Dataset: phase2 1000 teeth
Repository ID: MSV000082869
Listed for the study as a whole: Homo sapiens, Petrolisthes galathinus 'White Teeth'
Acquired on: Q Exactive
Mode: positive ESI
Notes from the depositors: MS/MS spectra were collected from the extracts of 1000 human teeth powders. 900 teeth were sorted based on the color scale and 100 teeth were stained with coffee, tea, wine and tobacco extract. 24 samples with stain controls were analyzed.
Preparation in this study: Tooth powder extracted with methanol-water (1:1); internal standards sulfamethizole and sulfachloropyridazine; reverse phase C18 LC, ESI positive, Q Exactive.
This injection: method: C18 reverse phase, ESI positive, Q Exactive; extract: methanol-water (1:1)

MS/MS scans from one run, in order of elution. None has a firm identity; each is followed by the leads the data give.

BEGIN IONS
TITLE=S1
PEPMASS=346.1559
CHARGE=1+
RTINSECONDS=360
134.0959 4 C9H12N+
137.0956 1
147.0799 2 C10H11O+
162.0908 4 C10H12NO+
164.1064 24 C10H14NO+
196.0516 2 C10H11ClNO+
198.0672 34 C10H13ClNO+
245.0593 2
268.1320 2 C17H18NO2+ loss of C3H7Cl
274.0617 4 C15H13ClNO2+ loss of C5H12
288.0770 1
289.1208 2
302.0927 11 C17H17ClNO2+ loss of C3H8
303.1005 19 C17H18ClNO2+•
304.1083 6 C17H19ClNO2+ loss of C3H6
305.1162 5 C17H20ClNO2+•
310.1783 2 C20H24NO2+ loss of HCl
311.1863 5 C20H25NO2+•
318.1244 11 C18H21ClNO2+ loss of C2H4
330.1240 4 C19H21ClNO2+ loss of CH4
331.1319 9 C19H22ClNO2+•
346.1556 100 C20H25ClNO2+ (precursor)
END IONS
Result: Ion C20H25ClNO2+, likely [M+H]+ of C20H24ClNO2; structure open. (p = 0.81).
Possible structures for C20H24ClNO2 [M+H]+ (probability): CC1=CC(=O)C(C(C)C)=CC1=Nc1cc(C(C)C)c(O)c(Cl)c1C (in silico): 0.11; none of these: 0.89

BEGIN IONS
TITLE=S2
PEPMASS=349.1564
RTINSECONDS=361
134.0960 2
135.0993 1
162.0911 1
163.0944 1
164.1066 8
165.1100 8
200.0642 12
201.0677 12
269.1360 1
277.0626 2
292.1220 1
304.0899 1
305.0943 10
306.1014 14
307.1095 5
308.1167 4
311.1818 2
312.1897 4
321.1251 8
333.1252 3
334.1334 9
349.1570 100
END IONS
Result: Losses from the precursor: C2H4 to 321.1251, C3H6 to 307.1095. Low-mass fragments fit 164.1066 C10H14NO+, 134.0960 C9H12N+. Ranked ion formulas (unconfirmed): C18H25N2O3S+ (78% of fragment height). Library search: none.

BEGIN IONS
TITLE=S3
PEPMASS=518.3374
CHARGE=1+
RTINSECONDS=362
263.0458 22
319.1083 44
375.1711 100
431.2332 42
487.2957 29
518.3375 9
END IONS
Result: Losses from the precursor: CH5N to 487.2957. Ranked ion formulas (unconfirmed): C30H49NO4P+ (96% of fragment height). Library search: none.

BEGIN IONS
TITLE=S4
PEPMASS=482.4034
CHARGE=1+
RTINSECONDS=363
87.0439 2
89.0596 100
107.0700 3
133.0856 68
177.1118 22
195.1224 4 C8H19O5+
239.1489 5 C10H23O6+
283.1741 74 C12H27O7+
END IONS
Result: Ion C25H56NO7+, likely [M+NH4]+ of C25H52O7; structure open. Likely class: Organooxygen compounds. (p = 0.89).
Possible structures for C25H52O7 [M+NH4]+ (probability): CCCCCCCCCCCCCOCCOCCOCCOCCOCCOCCO: 0.27; CCCCCCCCCCCC(C)OCCOCCOCCOCCOCCOCCO (in silico): 0.08; none of these: 0.65

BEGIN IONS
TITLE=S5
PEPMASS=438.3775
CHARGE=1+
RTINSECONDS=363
89.0595 100
107.0701 3
133.0855 75
151.0961 7 C6H15O4+
177.1117 13
195.1223 6 C8H19O5+
239.1483 85 C10H23O6+
END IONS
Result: Ion C23H52NO6+, likely [M+NH4]+ of C23H48O6; structure open. Likely class: Organooxygen compounds. (p = 0.89).
Possible structures for C23H48O6 [M+NH4]+ (probability): 2-[2-[2-[2-(2-tridecoxyethoxy)ethoxy]ethoxy]ethoxy]ethanol, CCCCCCCCCCCCCOCCOCCOCCOCCOCCO: 0.20; CCCCCCCCCCCC(C)OCCOCCOCCOCCOCCO (in silico): 0.11; none of these: 0.69

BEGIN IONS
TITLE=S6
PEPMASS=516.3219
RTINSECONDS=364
217.0177 3
263.0459 22
305.2461 3
319.1084 43 C19H15N2O3+
375.1714 100 C23H23N2O3+
431.2335 40 C27H31N2O3+ loss of C5H11N
487.2963 23 C31H39N2O3+ loss of CH3N
END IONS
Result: Ion formula probably C32H42N3O3+. A better scan would help confirm this. (p = 0.60)

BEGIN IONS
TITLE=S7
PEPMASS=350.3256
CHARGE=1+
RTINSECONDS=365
89.0596 75
107.0700 5 C4H11O3+
133.0856 13
151.0962 100 C6H15O4+
278.2464 2
END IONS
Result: [M+NH4]+ of C19H40O4; a weak lead is 2-[2-(2-tridecoxyethoxy)ethoxy]ethanol, CCCCCCCCCCCCCOCCOCCOCCO or something close to it. Likely class: Organooxygen compounds. (p = 0.50).
Possible structures for C19H40O4 [M+NH4]+ (probability): 2-[2-(2-tridecoxyethoxy)ethoxy]ethanol, CCCCCCCCCCCCCOCCOCCOCCO: 0.50; 2-[2-(2-tridecan-2-yloxyethoxy)ethoxy]ethanol, CCCCCCCCCCCC(C)OCCOCCOCCO: 0.09; none of these: 0.41

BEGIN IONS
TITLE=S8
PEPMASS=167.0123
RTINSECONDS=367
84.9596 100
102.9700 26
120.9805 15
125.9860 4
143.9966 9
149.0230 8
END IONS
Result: Likely inorganic or metal-containing ion. (p = 0.80)

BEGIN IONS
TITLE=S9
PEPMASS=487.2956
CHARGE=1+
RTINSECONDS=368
263.0460 36 C13H12O4P+
319.1084 48 C17H20O4P+
375.1712 100 C21H28O4P+
431.2334 21 C25H36O4P+ loss of C4H8
487.2949 2 C29H44O4P+ (precursor)
END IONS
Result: Tentatively CC(C)(C)c1cc2c(c(C(C)(C)C)c1)OP(=O)(O)Oc1c(cc(C(C)(C)C)cc1C(C)(C)C)C2 (C29H43O4P, [M+H]+). Likely class: Organic phosphoric acids and derivatives. (p = 0.54).
Possible structures for C29H43O4P [M+H]+ (probability): CC(C)(C)c1cc2c(c(C(C)(C)C)c1)OP(=O)(O)Oc1c(cc(C(C)(C)C)cc1C(C)(C)C)C2: 0.54; CC(C)(C)c1ccc2c(C(C)(C)C)c1Cc1c(C(C)(C)C)ccc(c1C(C)(C)C)OP(=O)(O)O2: 0.04; COP1(=O)Oc2c(cc(C(C)(C)C)cc2C(C)(C)C)-c2cc(C(C)(C)C)cc(C(C)(C)C)c2O1: 0.04; CC(C)(C)c1cc2c(c(C(C)(C)C)c1)Cc1c(cc(C(C)(C)C)cc1C(C)(C)C)OP(=O)(O)O2: 0.04; none of these: 0.34

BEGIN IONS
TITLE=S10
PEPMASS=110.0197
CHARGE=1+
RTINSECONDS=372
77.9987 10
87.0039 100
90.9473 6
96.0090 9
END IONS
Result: Likely magnesium adduct ion: MgC2H4N3O+. A better scan would help confirm this. (p = 0.90)

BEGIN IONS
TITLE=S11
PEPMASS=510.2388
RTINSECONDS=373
81.0696 1
89.0596 1
95.0854 1
168.0210 2
169.0412 3
198.0675 4
199.0752 2 C13H11O2+
227.0701 3
229.0859 1
296.2570 5
318.0878 1
332.1405 2 C18H23NO3P+
360.1348 2 C19H23NO4P+
362.1531 1
376.1303 2 C19H23NO5P+
408.1351 4 C23H23NO4P+
450.1820 30 C26H29NO4P+ loss of C3H8O
454.2198 9
467.1820 1
468.1915 9 C26H31NO5P+ loss of C3H6
492.2292 8 C29H35NO4P+ loss of H2O
510.2360 100 C29H37NO5P+ (precursor)
END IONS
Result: Ion formula probably C29H37NO5P+. (p = 0.53)

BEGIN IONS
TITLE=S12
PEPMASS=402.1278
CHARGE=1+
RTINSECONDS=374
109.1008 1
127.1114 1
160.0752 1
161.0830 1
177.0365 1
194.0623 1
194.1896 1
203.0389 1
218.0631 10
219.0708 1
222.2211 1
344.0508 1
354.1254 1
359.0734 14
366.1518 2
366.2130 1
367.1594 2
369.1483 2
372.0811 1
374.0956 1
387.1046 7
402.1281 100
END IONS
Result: Losses from the precursor: HCl to 366.1518. Low-mass fragments fit 127.1114 C8H15O+. Ranked ion formulas (unconfirmed): C22H25ClNO2S+ (94% of fragment height). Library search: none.

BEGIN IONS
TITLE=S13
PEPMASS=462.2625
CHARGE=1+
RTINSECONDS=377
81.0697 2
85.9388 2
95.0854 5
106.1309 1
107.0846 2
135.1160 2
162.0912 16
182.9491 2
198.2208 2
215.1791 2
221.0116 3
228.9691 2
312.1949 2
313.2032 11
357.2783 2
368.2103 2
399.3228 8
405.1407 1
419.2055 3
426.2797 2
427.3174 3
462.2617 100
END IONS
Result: Low-mass fragments fit 135.1160 C10H15+, 107.0846 C8H11+, 95.0854 C7H11+, 81.0697 C6H9+. Formula: undetermined. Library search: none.

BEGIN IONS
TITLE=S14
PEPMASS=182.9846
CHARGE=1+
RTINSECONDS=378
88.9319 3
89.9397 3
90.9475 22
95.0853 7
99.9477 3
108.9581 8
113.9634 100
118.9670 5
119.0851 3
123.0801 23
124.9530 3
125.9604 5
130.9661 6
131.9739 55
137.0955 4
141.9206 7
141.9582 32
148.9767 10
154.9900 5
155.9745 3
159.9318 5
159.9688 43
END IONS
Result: Likely inorganic or metal-containing ion. (p = 0.80)

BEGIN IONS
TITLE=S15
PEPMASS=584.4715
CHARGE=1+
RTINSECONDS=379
87.0439 5 C4H7O2+
89.0595 100 C4H9O2+
133.0855 69 C6H13O3+
177.1117 26 C8H17O4+
219.1011 7 C13H15O3+
221.1382 3
283.1743 5 C12H27O7+
327.2009 5 C14H31O8+
371.2268 27 C16H35O9+
425.0655 2
426.0601 5
428.0579 2
END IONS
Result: [M+NH4]+ of C30H62O9; a weak lead is CCCCCCCCCCCCCCOCCOCCOCCOCCOCCOCCOCCOCCO or something close to it. Likely class: Organooxygen compounds. (p = 0.59).
Possible structures for C30H62O9 [M+NH4]+ (probability): CCCCCCCCCCCCCCOCCOCCOCCOCCOCCOCCOCCOCCO: 0.59; none of these: 0.41

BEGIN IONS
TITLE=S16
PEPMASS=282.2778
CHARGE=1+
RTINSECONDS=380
81.0698 23 C6H9+
83.0855 40 C6H11+
93.0697 11 C7H9+
95.0853 28 C7H11+
97.0645 12 C6H9O+
97.1010 44 C7H13+
100.0754 16 C5H10NO+
107.0853 13 C8H11+
109.1009 18 C8H13+
111.0803 13 C7H11O+
111.1166 20 C8H15+
114.0911 16 C6H12NO+
121.1009 21 C9H13+
123.1166 9 C9H15+
125.0958 10 C8H13O+
128.1067 10 C7H14NO+
135.1164 28 C10H15+
149.1322 17 C11H17+
163.1477 10
247.2414 38 C18H31+ loss of H2O + NH3
265.2517 33 C18H33O+ loss of NH3
282.2782 100 C18H36NO+ (precursor)
END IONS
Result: Tentatively the lipid FA 18:1 amide (C18H35NO, [M+H]+). (p = 0.52)

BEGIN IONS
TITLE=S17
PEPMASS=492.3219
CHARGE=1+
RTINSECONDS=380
137.0591 2
177.0904 2
251.0459 46 C12H12O4P+
281.2464 5
307.1080 58 C16H20O4P+
363.1711 100 C20H28O4P+
419.2333 44 C24H36O4P+ loss of C4H11N
475.2958 15 C28H44O4P+ loss of NH3
END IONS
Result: Tentatively bis(2,4-ditert-butylphenyl) hydrogen phosphate, CC(C)(C)c1ccc(OP(=O)(O)Oc2ccc(C(C)(C)C)cc2C(C)(C)C)c(C(C)(C)C)c1 (C28H43O4P, [M+NH4]+). Likely class: Organic phosphoric acids and derivatives. (p = 0.63).
Possible structures for C28H43O4P [M+NH4]+ (probability): bis(2,4-ditert-butylphenyl) hydrogen phosphate, CC(C)(C)c1ccc(OP(=O)(O)Oc2ccc(C(C)(C)C)cc2C(C)(C)C)c(C(C)(C)C)c1: 0.63; bis(2,6-ditert-butylphenyl) hydrogen phosphate, CC(C)(C)c1cccc(C(C)(C)C)c1OP(=O)(O)Oc1c(C(C)(C)C)cccc1C(C)(C)C: 0.04; bis(3,5-ditert-butylphenyl) hydrogen phosphate, CC(C)(C)c1cc(OP(=O)(O)Oc2cc(C(C)(C)C)cc(C(C)(C)C)c2)cc(C(C)(C)C)c1: 0.03; none of these: 0.30

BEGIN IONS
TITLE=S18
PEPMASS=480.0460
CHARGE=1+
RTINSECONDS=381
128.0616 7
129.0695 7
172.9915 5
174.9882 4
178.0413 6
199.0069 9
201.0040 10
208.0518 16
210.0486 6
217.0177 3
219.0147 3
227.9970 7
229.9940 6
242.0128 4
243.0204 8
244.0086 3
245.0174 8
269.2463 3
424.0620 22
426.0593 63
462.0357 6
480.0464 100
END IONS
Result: Likely metal adduct ion. (p = 0.51)

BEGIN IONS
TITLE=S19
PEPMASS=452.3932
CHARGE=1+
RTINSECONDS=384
81.0695 6 C6H9+
83.0855 4
85.1010 6 C6H13+
89.0596 100
95.0854 5 C7H11+
101.0597 8 C5H9O2+
109.1013 6 C8H13+
111.1162 3
119.0699 5 C5H11O3+
123.1163 4
133.0856 67
149.0233 4
177.1118 7
201.0479 5
211.1171 7 C8H19O6+
239.1487 62 C10H23O6+
256.1794 4
383.0976 5
416.2878 4
END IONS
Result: [M+NH4]+ of C24H50O6; probably CCCCCCCCCCCCCCOCCOCCOCCOCCOCCO or a near isomer. Likely class: Organooxygen compounds. (p = 0.72).
Possible structures for C24H50O6 [M+NH4]+ (probability): CCCCCCCCCCCCCCOCCOCCOCCOCCOCCO: 0.72; none of these: 0.28

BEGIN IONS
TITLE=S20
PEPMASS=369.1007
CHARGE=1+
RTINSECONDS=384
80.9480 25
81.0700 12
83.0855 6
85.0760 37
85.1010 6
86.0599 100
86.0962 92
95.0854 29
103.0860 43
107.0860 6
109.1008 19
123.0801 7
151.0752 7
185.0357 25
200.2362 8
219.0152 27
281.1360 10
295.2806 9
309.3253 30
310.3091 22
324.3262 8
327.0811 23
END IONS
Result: Low-mass fragments fit 123.0801 C8H11O+, 109.1008 C8H13+, 107.0860 C8H11+, 103.0860 C4H11N2O+, 95.0854 C7H11+, 86.0962 C5H12N+, 86.0599 C4H8NO+, 85.1010 C6H13+, 85.0760 C4H9N2+, 83.0855 C6H11+, 81.0700 C6H9+. Formula: undetermined. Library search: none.

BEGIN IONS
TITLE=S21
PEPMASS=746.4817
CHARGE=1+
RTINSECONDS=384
83.0491 18 C5H7O+
107.0488 16 C7H7O+
149.0595 19 C9H9O2+
163.1113 30 C11H15O+
173.0803 23 C8H13O4+
203.1063 10 C13H15O2+
219.1741 20 C15H23O+
259.1686 100 C17H23O2+
267.1219 34 C14H19O5+
321.1321 39 C17H21O6+
323.1847 21 C18H27O5+
339.1428 24 C17H23O7+
377.1947 31 C21H29O6+
395.2055 26 C21H31O7+
415.1747 16 C23H27O7+
471.2372 12 C27H35O7+
487.1952 44
505.2055 8 C26H33O10+
527.2999 18 C31H43O7+
543.2577 37
599.3196 46
655.3857 5
END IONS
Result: Ion C42H68NO10+, likely [M+NH4]+ of C42H64O10; structure open. Likely class: Benzene and substituted derivatives. (p = 0.88).
Possible structures for C42H64O10 [M+NH4]+ (probability): CC(C)(C)c1cc(CCC(=O)OCC(CO)(COC(=O)CCO)COC(=O)CCc2cc(C(C)(C)C)c(O)c(C(C)(C)C)c2)cc(C(C)(C)C)c1O (in silico): 0.06; CC(C)(C)c1cc(CCC(=O)OCC(CO)(COCCC(=O)O)COC(=O)CCc2cc(C(C)(C)C)c(O)c(C(C)(C)C)c2)cc(C(C)(C)C)c1O (in silico): 0.06; none of these: 0.88

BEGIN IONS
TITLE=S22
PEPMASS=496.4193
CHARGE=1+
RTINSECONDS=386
81.0699 3
83.0856 4
85.1011 18 C6H13+
89.0596 100
95.0853 3
97.1011 7 C7H13+
107.0702 4 C4H11O3+
117.0909 3
133.0856 48
177.1117 15
195.1223 3
249.1389 5
262.0624 5
283.1742 15 C12H27O7+
285.2777 7
291.1873 2
304.1096 9
391.2388 4
433.2867 3
454.1745 4
479.3928 18 C26H55O7+ loss of NH3
END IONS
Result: [M+NH4]+ of C26H54O7; a weak lead is 3,6,9,12,15,18-Hexaoxadotriacontan-1-ol, CCCCCCCCCCCCCCOCCOCCOCCOCCOCCOCCO or something close to it. Likely class: Organooxygen compounds. (p = 0.58).
Possible structures for C26H54O7 [M+NH4]+ (probability): 3,6,9,12,15,18-Hexaoxadotriacontan-1-ol, CCCCCCCCCCCCCCOCCOCCOCCOCCOCCOCCO: 0.58; none of these: 0.42
